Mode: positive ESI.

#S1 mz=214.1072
86.0600 67 C4H8NO+
86.0965 12 C5H12N+
87.0679 17
88.0757 25 C4H10NO+
110.0600 11 C6H8NO+
127.0319 15
129.1023 8
150.0907 10 C9H12NO+ (loss of CH2O2 + H2O)
173.0595 8
178.0860 29 C10H12NO2+ (loss of 2 H2O)
182.0649 68
191.0701 100
196.0965 27 C10H14NO3+ (loss of H2O)
214.1072 44 precursor
Best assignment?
Likely formula C10H15NO4 ([M+H]+, ion C10H16NO4+). tR 2.1 min.

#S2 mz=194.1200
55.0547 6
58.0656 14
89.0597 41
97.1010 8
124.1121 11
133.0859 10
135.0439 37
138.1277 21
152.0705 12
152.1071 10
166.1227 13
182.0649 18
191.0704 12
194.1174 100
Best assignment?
By mass alone: 89.0597 C4H9O2+, 58.0656 C3H8N+, 55.0547 C4H7+. Commonly read as 89.0597 (polyethylene glycol unit), though other structures fit. tR 2.2 min.

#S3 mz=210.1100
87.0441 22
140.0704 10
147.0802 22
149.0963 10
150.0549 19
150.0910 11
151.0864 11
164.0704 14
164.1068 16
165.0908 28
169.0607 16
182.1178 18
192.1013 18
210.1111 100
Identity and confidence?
Composition C9H17NNaO3+; not identified further. Another ion of the same compound would help confirm this. tR 1.9 min.

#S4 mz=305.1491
86.0965 4
134.0964 5 C9H12N+
138.0913 8 C8H12NO+
178.0861 5 C10H12NO2+
180.1018 7 C10H14NO2+
187.1230 7 C12H15N2+
201.1385 9 C13H17N2+
202.1458 3
206.1175 4 C12H16NO2+ (loss of C4H5NO2)
218.1176 12 C13H16NO2+ (loss of C3H5NO2)
261.1593 100 C15H21N2O2+ (loss of CO2)
262.1627 8
287.1355 3
305.1498 28 precursor
Which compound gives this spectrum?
Tentative composition C16H21N2O4+. The call may need more than this one scan. tR 2.0 min.

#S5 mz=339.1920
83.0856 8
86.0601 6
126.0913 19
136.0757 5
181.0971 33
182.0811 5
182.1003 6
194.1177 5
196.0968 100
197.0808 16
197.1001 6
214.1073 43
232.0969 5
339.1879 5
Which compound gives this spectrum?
By mass alone: 126.0913 C7H12NO+, 86.0601 C4H8NO+, 83.0856 C6H11+. Tentative formulas, best first: C17H27N2O5+, score 0.31. tR 2.0 min.

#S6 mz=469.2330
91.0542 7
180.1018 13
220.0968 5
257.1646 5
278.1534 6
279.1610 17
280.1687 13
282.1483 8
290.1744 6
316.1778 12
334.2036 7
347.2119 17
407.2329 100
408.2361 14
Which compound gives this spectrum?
Tentative formulas, best first: C26H33N2O6+, score 0.73. If right, neutral C26H32N2O6, [M+H]+. If C26H33N2O6+: assigned ions: 407.2329 C25H31N2O3+, 347.2119 C23H27N2O+, 290.1744 C17H24NO3+, 282.1483 C18H20NO2+, 280.1687 C19H22NO+, 278.1534 C19H20NO+, 257.1646 C16H21N2O+, 220.0968 C12H14NO3+, 180.1018 C10H14NO2+, 91.0542 C7H7+. tR 1.9 min.

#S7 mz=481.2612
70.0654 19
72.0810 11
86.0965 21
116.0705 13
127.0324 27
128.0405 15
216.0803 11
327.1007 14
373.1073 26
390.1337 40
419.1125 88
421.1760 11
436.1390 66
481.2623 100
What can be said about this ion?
By mass alone: 116.0705 C5H10NO2+, 86.0965 C5H12N+, 72.0810 C4H10N+, 70.0654 C4H8N+. Commonly read as 86.0965 (leucine or isoleucine immonium), 70.0654 (proline immonium), though other structures fit. tR 2.0 min.

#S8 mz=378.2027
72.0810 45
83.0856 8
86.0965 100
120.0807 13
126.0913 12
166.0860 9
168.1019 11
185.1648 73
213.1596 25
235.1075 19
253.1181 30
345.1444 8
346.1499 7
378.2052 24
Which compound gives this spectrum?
By mass alone: 126.0913 C7H12NO+, 120.0807 C8H10N+, 86.0965 C5H12N+, 83.0856 C6H11+, 72.0810 C4H10N+. Commonly read as 86.0965 (leucine or isoleucine immonium), though other structures fit. Tentative formulas, best first: C19H28N3O5+, score 0.50. tR 2.2 min.

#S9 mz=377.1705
72.0810 6 C4H10N+
86.0964 18 C5H12N+
120.0807 6 C8H10N+
126.0911 5 C7H12NO+
185.1649 7
213.1021 14 C13H13N2O+
227.1178 5 C14H15N2O+
272.1152 9 C15H16N2O3+•
285.1227 15 C16H17N2O3+ (loss of C3H8O3)
286.1303 9 C16H18N2O3+•
287.1382 10 C16H19N2O3+ (loss of C3H6O3)
345.1444 52 C18H21N2O5+ (loss of CH4O)
346.1516 29 C18H22N2O5+•
377.1706 100 precursor
Best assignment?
Tentative composition C19H25N2O6+. tR 2.2 min.

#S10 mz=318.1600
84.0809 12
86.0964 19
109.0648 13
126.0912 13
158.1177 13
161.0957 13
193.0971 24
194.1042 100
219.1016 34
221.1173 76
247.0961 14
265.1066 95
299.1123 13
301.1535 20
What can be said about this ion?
By mass alone: 158.1177 C8H16NO2+, 126.0912 C7H12NO+, 109.0648 C7H9O+, 86.0964 C5H12N+, 84.0809 C5H10N+. Commonly read as 86.0964 (leucine or isoleucine immonium), though other structures fit. tR 2.1 min.

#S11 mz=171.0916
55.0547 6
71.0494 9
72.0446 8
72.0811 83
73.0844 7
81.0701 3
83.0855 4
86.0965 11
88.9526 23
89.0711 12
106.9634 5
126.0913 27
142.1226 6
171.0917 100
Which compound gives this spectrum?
Tentative composition C11H11N2+. tR 2.0 min.

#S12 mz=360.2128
70.0654 17 C4H8N+
86.0965 100 C5H12N+
110.0712 10 C5H8N3+
116.0705 7 C5H10NO2+
123.0790 7
124.0868 15 C6H10N3+
132.1019 12 C6H14NO2+
183.1127 14 C9H15N2O2+
200.1393 15 C9H18N3O2+
201.1234 50 C9H17N2O3+
213.1236 6 C10H17N2O3+
214.1092 7
229.1181 21 C10H17N2O4+
247.1285 11 C10H19N2O5+
Which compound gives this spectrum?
[M+H]+ of C16H29N3O6; a weak lead is Leu-Asp-Ile, CCC(C)C(NC(=O)C(CC(=O)O)NC(=O)C(N)CC(C)C)C(=O)O or something close to it. tR 2.0 min.
Candidates for C16H29N3O6 [M+H]+, with the chance of each: Ile-Asp-Ile, CCC(C)C(N)C(=O)NC(CC(=O)O)C(=O)NC(C(=O)O)C(C)CC 0.13; Leu-Asp-Ile, CCC(C)C(NC(=O)C(CC(=O)O)NC(=O)C(N)CC(C)C)C(=O)O 0.08; Ile-Asp-Leu, CCC(C)C(N)C(=O)NC(CC(=O)O)C(=O)NC(CC(C)C)C(=O)O 0.06; Leu-Asp-Leu, CC(C)CC(N)C(=O)NC(CC(=O)O)C(=O)NC(CC(C)C)C(=O)O 0.06; not listed 0.67

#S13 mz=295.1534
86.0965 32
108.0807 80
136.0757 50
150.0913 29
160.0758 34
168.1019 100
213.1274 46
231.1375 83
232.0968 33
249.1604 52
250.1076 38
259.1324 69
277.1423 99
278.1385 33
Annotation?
Precursor loses H2O to 277.1423, 2 H2O to 259.1324, CH2O2 + H2O to 231.1375. By mass alone: 150.0913 C9H12NO+, 136.0757 C8H10NO+, 108.0807 C7H10N+, 86.0965 C5H12N+. Commonly read as 136.0757 (tyrosine immonium), 86.0965 (leucine or isoleucine immonium), though other structures fit. tR 2.1 min.

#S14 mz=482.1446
70.0671 7
86.0983 7
127.0347 17
128.0424 10
216.0807 7 C16H10N+
327.1012 18 C22H15O3+
373.1073 35 C23H17O5+
390.1336 53 C23H20NO5+ (loss of C2H4O4)
401.1022 8 C24H17O6+ (loss of CH7NO3)
419.1126 100 C24H19O7+ (loss of CH5NO2)
420.1162 12
436.1389 73 C24H22NO7+ (loss of CH2O2)
437.1415 9
482.1433 17 precursor
Which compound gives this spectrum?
Tentative composition C25H24NO9+. Class: Carboxylic acids and derivatives. tR 2.0 min.

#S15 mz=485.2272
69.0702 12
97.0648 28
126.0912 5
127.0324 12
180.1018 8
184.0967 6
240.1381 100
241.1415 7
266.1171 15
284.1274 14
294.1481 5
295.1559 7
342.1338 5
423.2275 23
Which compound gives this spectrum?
By mass alone: 126.0912 C7H12NO+, 97.0648 C6H9O+, 69.0702 C5H9+. tR 2.2 min.

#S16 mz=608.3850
70.0654 24
72.0810 15
86.0965 22
87.0440 17 C4H7O2+
89.0597 100 C4H9O2+
116.0706 16
127.0324 43
128.0405 27
133.0859 65 C6H13O3+
141.0478 12
177.1122 19 C8H17O4+
180.1014 10 C10H14NO2+
216.0807 23 C16H10N+
465.2247 11
What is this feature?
Tentative composition C26H58NO14+. Class: Organooxygen compounds. tR 2.2 min.

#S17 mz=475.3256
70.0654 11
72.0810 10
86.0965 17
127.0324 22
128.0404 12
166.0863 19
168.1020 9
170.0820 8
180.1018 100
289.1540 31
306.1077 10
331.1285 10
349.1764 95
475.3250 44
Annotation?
By mass alone: 170.0820 C8H12NO3+, 86.0965 C5H12N+, 72.0810 C4H10N+, 70.0654 C4H8N+. Commonly read as 86.0965 (leucine or isoleucine immonium), though other structures fit. tR 2.1 min.

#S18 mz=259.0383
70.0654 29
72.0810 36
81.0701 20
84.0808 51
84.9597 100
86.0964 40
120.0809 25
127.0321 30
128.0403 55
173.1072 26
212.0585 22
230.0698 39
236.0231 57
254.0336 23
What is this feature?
By mass alone: 120.0809 C8H10N+, 84.0808 C5H10N+, 81.0701 C6H9+, 70.0654 C4H8N+. Commonly read as 120.0809 (phenylalanine immonium), 84.0808 (lysine or pipecolate immonium), 70.0654 (proline immonium), though other structures fit. tR 1.9 min.

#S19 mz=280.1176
84.0445 26 C4H6NO+
91.0541 2
102.0549 20 C4H8NO2+
105.0698 49 C8H9+
120.0808 4 C8H10N+
124.0757 7 C7H10NO+
130.0499 71 C5H8NO3+
133.0647 7 C9H9O+
140.1069 100 C8H14NO+
141.1104 17
148.0604 48 C5H10NO4+
Best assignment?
[M+H]+ of C14H17NO5; a weak lead is 2-(3-phenylpropanoylamino)pentanedioic acid, O=C(O)CCC(NC(=O)CCc1ccccc1)C(=O)O or something close to it. Class: Carboxylic acids and derivatives. tR 2.1 min.

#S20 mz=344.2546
70.0655 7 C4H8N+
72.0811 37 C4H10N+
84.0809 10 C5H10N+
86.0965 100 C5H12N+
89.0598 8
127.0325 8
128.0404 6
129.1021 6 C6H13N2O+
133.0859 5
185.1649 64 C10H21N2O+
204.0633 25
213.1598 24 C11H21N2O2+
214.1072 6 C10H16NO4+
231.1700 6 C11H23N2O3+
Annotation?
[M+H]+ of C17H33N3O4; a weak lead is Val-Leu-Ile, CCC(C)C(NC(=O)C(CC(C)C)NC(=O)C(N)C(C)C)C(=O)O or something close to it. Class: Polypeptides. tR 2.0 min.
Candidates for C17H33N3O4 [M+H]+, with the chance of each: Val-Ile-Ile, CCC(C)C(NC(=O)C(NC(=O)C(N)C(C)C)C(C)CC)C(=O)O 0.06; Val-Ile-Leu, CCC(C)C(NC(=O)C(N)C(C)C)C(=O)NC(CC(C)C)C(=O)O 0.04; Val-Leu-Ile, CCC(C)C(NC(=O)C(CC(C)C)NC(=O)C(N)C(C)C)C(=O)O 0.03; not listed 0.87

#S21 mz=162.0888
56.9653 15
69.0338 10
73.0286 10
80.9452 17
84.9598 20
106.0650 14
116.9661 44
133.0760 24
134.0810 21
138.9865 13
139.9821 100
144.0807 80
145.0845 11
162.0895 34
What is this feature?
Composition C8H13NNaO+; not identified further. Another ion of the same compound would help confirm this. Some main peaks are unassigned, so the spectrum may be mixed. tR 2.2 min.

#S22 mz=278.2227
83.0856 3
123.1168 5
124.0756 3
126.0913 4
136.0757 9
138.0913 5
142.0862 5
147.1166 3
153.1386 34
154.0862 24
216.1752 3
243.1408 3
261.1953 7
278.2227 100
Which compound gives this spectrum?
Precursor loses NH3 to 261.1953. By mass alone: 153.1386 C9H17N2+, 147.1166 C11H15+, 138.0913 C8H12NO+, 136.0757 C8H10NO+, 126.0913 C7H12NO+, 124.0756 C7H10NO+, 123.1168 C9H15+, 83.0856 C6H11+. Commonly read as 136.0757 (tyrosine immonium), though other structures fit. tR 2.1 min.

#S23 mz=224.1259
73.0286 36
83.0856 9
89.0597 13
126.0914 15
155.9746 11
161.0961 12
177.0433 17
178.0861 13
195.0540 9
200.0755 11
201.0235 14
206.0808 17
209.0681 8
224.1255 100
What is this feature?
Tentative composition C10H19NNaO3+. Another ion of the same compound would help confirm this. tR 2.1 min.

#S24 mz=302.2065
69.0701 3
75.0555 14 C2H7N2O+
86.0964 69 C5H12N+
132.1018 13 C6H14NO2+
143.1178 100 C7H15N2O+
144.1215 4
171.1127 21 C8H15N2O2+
172.0594 2
181.0751 3
189.1233 3
248.0934 3
257.0994 3
280.1009 3
What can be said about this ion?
[M+H]+ of C14H27N3O4; a weak lead is Gly-Leu-Ile, CCC(C)C(NC(=O)C(CC(C)C)NC(=O)CN)C(=O)O or something close to it. tR 1.9 min.
Candidates for C14H27N3O4 [M+H]+, with the chance of each: Gly-Ile-Ile, CCC(C)C(NC(=O)C(NC(=O)CN)C(C)CC)C(=O)O 0.17; Gly-Leu-Ile, CCC(C)C(NC(=O)C(CC(C)C)NC(=O)CN)C(=O)O 0.05; Gly-Ile-Leu, CCC(C)C(NC(=O)CN)C(=O)NC(CC(C)C)C(=O)O 0.04; not listed 0.74

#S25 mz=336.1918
75.0554 14 C2H7N2O+
86.0964 37 C5H12N+
120.0807 36 C8H10N+
124.0756 13 C7H10NO+
136.0617 26
140.0374 21
143.1178 100 C7H15N2O+
151.1116 30 C10H15O+
166.0862 28 C9H12NO2+
168.0477 13
171.1128 15 C8H15N2O2+
179.1065 30 C11H15O2+
204.1243 53
210.1122 15 C11H16NO3+
What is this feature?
Likely formula C17H25N3O4 ([M+H]+, ion C17H26N3O4+). tR 2.1 min.
Candidates for C17H25N3O4 [M+H]+, with the chance of each: Gly-Leu-Phe, CC(C)CC(NC(=O)CN)C(=O)NC(Cc1ccccc1)C(=O)O 0.21; Leu-Gly-Phe, CC(C)CC(N)C(=O)NCC(=O)NC(Cc1ccccc1)C(=O)O 0.10; Val-Ala-Phe, CC(NC(=O)C(N)C(C)C)C(=O)NC(Cc1ccccc1)C(=O)O 0.05; Gly-Ile-Phe, CCC(C)C(NC(=O)CN)C(=O)NC(Cc1ccccc1)C(=O)O 0.05; Ala-Val-Phe, CC(N)C(=O)NC(C(=O)NC(Cc1ccccc1)C(=O)O)C(C)C 0.03; not listed 0.56

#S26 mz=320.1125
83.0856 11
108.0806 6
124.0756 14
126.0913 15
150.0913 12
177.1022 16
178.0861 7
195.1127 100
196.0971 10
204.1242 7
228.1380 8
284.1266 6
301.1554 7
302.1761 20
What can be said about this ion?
By mass alone: 150.0913 C9H12NO+, 126.0913 C7H12NO+, 124.0756 C7H10NO+, 108.0806 C7H10N+, 83.0856 C6H11+. tR 2.2 min.

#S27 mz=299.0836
84.0808 7
87.0441 9 C4H7O2+
90.9478 7
126.0910 6
127.9919 7 C5H4O2S+•
128.0406 6
129.9712 11
133.9657 6
151.9767 14
187.9774 6
193.0156 12
255.0947 46 C15H15N2S+ (loss of CO2)
263.1640 6
299.0842 100 precursor
Best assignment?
Tentative composition C16H15N2O2S+. A better scan would help confirm this. tR 2.1 min.

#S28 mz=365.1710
72.0810 9 C4H10N+
86.0964 6 C5H12N+
108.0807 37 C7H10N+
110.0600 6 C6H8NO+
127.0752 7 C7H11O2+
136.0756 15 C8H10NO+
168.1018 22 C9H14NO2+
170.0811 27 C8H12NO3+
196.0967 100 C10H14NO3+
277.1541 15 C15H21N2O3+ (loss of C3H4O3)
305.1488 26 C16H21N2O4+ (loss of C2H4O2)
319.1647 7 C17H23N2O4+ (loss of CH2O2)
347.1601 21 C18H23N2O5+ (loss of H2O)
365.1697 10 precursor
Best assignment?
Tentative composition C18H25N2O6+. tR 2.0 min.

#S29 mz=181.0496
79.0543 15 C6H7+
93.0698 16 C7H9+ (loss of C2O4)
111.9682 11
121.0646 9
125.0597 15 C7H9O2+ (loss of C2O2)
125.0960 9
135.0440 100 C8H7O2+ (loss of CH2O2)
135.0803 16
136.0756 50
139.0387 27 C7H7O3+ (loss of C2H2O)
163.0865 10
164.0705 66
164.1070 13
181.0494 29 precursor
Identity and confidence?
Likely formula C9H8O4 ([M+H]+, ion C9H9O4+). tR 2.0 min.

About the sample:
Source given for the study: environmental samples
MS platform: Q Exactive
Preparation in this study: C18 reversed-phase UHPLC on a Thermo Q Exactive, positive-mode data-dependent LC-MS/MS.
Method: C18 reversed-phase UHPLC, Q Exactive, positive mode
Data set: EMP 500 Metabolomics
Repository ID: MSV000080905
